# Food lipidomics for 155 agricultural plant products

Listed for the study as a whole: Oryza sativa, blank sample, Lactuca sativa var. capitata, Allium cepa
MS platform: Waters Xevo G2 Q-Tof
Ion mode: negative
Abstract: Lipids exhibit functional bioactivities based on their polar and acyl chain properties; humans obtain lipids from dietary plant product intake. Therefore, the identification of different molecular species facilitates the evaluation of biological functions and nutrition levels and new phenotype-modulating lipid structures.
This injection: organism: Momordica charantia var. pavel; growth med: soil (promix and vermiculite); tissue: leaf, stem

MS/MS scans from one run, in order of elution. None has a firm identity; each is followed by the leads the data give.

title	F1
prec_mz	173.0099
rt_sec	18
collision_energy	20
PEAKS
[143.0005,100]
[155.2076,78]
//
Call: Ion formula C6H5O6-; adduct and structure open. This scan alone may not settle the call.

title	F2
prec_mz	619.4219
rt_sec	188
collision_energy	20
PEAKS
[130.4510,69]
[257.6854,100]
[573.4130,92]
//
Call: Ion formula C36H59O8-; adduct and structure open. This scan alone may not settle the call. Some main peaks are unassigned, so the spectrum may be mixed.

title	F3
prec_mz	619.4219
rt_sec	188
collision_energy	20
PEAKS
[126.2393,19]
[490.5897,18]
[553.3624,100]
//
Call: Ion formula C36H59O8-; adduct and structure open. This scan alone may not settle the call. Some main peaks are unassigned, so the spectrum may be mixed.

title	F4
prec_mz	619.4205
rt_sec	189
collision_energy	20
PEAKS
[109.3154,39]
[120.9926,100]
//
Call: Ion formula probably C36H59O8-. This scan alone may not settle the call. Confidence 0.80.
Possible structures for C35H58O6 [M+HCOO]- (probability): alpha-Spinasterol glucoside, CCC(C=CC(C)C1CCC2C3=CCC4CC(OC5OC(CO)C(O)C(O)C5O)CCC4(C)C3CCC21C)C(C)C (24%) | not listed (76%)

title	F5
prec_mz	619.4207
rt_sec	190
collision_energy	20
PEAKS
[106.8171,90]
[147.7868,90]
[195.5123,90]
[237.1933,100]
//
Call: Ion formula probably C36H59O8-. This scan alone may not settle the call. Some main peaks are unassigned, so the spectrum may be mixed.

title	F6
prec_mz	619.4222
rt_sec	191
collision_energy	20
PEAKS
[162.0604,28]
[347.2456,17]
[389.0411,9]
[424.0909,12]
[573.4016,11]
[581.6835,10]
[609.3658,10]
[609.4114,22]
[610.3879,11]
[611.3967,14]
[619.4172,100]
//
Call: Ion formula probably C36H59O8-.

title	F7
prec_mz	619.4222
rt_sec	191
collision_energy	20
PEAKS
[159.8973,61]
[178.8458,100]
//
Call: Ion formula probably C36H59O8-. This scan alone may not settle the call. Some main peaks are unassigned, so the spectrum may be mixed.

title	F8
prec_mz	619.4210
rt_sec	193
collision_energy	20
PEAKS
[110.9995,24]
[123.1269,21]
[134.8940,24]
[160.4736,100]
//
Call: Ion formula probably C36H59O8-. This scan alone may not settle the call. Some main peaks are unassigned, so the spectrum may be mixed.

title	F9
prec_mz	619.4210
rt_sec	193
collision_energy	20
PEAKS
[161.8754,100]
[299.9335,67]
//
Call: Ion formula probably C36H59O8-. This scan alone may not settle the call. Some main peaks are unassigned, so the spectrum may be mixed.

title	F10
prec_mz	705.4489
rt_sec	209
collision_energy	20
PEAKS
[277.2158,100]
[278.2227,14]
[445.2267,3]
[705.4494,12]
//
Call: [M-H]- of C40H67O8P; probably CCC=CCC=CCC=CCCCCCCCC(=O)OCC(COP(=O)(O)OC)OC(=O)CCCCCCCC=CCC=CCC=CCC or a near isomer. Confidence 0.74.
Possible structures for C40H67O8P [M-H]- (probability): CCC=CCC=CCC=CCCCCCCCC(=O)OCC(COP(=O)(O)OC)OC(=O)CCCCCCCC=CCC=CCC=CCC (74%) | CCC=CCC=CCC=CCC=CCCCCCCC(=O)OC(COC(=O)CCCCCCCC=CCC=CCCC)COP(=O)(O)OC (4%) | not listed (22%)

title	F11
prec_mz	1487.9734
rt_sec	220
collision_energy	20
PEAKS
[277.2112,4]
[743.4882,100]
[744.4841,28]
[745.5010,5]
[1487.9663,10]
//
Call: Ion formula C80H145O20P2-; adduct and structure open. This ion alone may not settle the call. Some main peaks are unassigned, so the spectrum may be mixed.

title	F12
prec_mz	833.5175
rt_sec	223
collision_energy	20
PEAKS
[152.9932,4]
[171.0042,1]
[223.0032,5]
[241.0106,19] (C6H10O8P-)
[242.0156,2]
[255.2349,24]
[256.2230,2]
[256.2404,2]
[259.0151,2] (C13H8O4P-)
[259.0335,1]
[279.2319,24] (C18H31O2-)
[280.2383,7]
[297.0394,4] (C16H9O6-)
[315.0571,1]
[391.2055,3]
[391.2243,9] (C19H36O6P-)
[392.2330,1]
[409.2387,1] (C26H33O4-)
[553.2844,10]
[554.2768,4]
[571.2911,2]
[572.2936,1]
[577.2819,3]
[833.5165,100] (C43H78O13P- (precursor))
//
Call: Ion formula C43H78O13P-; adduct and structure open. Confidence 1.00.

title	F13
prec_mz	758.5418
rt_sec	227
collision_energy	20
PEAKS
[101.0215,21]
[113.0224,4]
[119.0363,9]
[143.0345,5] (C6H7O4-)
[179.0541,3]
[225.2327,4]
[237.2310,4]
[269.2437,3]
[277.2154,5]
[297.2638,4]
[409.2498,4]
[532.4746,26] (C34H62NO3-)
[533.4764,15] (C31H65O6-)
[533.5113,3]
[550.4694,10] (C30H64NO7-)
[550.8787,4]
[551.4881,9]
[575.1349,4]
[712.5352,100] (C40H74NO9- loss of CH2O2)
[712.6586,6]
[713.5408,38]
[714.5435,6]
//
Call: Ion formula C41H76NO11-; adduct and structure open. Class: Sphingolipids. This scan alone may not settle the call. Confidence 0.96.

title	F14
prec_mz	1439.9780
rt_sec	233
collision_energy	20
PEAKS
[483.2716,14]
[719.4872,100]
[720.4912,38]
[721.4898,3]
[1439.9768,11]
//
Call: Ion formula C76H145O20P2-; adduct and structure open. This ion alone may not settle the call. Some main peaks are unassigned, so the spectrum may be mixed.

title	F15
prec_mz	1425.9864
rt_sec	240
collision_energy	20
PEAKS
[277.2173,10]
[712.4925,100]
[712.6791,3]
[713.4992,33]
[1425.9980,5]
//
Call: Ion formula C78H143N2O16P2-; adduct and structure open. This ion alone may not settle the call. Some main peaks are unassigned, so the spectrum may be mixed.
